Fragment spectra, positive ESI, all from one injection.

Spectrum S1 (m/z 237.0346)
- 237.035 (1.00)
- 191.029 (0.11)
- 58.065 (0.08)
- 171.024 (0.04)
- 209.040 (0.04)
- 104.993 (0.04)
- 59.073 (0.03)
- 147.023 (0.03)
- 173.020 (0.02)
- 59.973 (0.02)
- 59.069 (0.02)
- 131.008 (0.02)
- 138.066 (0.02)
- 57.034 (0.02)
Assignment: Losses from the precursor: CO to 209.040, CH2O2 to 191.029, CH2O2 + H2O to 173.020, C5H8O4 to 104.993. Small ions: 57.034 C3H5O+. Formula: undetermined. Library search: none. Observed at 90 s.

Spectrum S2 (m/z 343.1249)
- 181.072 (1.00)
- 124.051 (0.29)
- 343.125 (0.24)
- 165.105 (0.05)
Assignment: Ion formula probably C13H19N4O7+. Observed at 307 s.
Structure candidates for C13H18N4O7 [M+H]+, most likely first: Cn1c(=O)c2ncn(C3OC(C(O)CO)C(O)C3O)c2n(C)c1=O: 19%; Cn1c(=O)c2c(ncn2C2OC(C(O)CO)C(O)C2O)n(C)c1=O: 3%; not listed: 78%
Peak assignments: 343.125 precursor; 181.072 C7H9N4O2+; 124.051 C5H6N3O+

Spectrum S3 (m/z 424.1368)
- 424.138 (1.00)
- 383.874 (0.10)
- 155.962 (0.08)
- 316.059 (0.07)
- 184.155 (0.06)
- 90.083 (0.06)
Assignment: The ion is C21H23NNaO7+. Another ion of the same compound would help confirm this. Observed at 660 s.

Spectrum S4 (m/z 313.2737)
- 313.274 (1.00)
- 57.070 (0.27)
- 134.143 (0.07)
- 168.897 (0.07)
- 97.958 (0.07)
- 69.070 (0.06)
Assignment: The ion is C19H37O3+. Observed at 1127 s.
Peak assignments: 313.274 precursor; 69.070 C5H9+; 57.070 C4H9+

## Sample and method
Sample origin: Camellia sinensis
MS platform: Thermo Q-Exactive Focus
Time: 2 years storage
Treatment: Liubao tea
Material: dark tea leaves
Factory: China Tea (Wuzhou) Co. Ltd
Study: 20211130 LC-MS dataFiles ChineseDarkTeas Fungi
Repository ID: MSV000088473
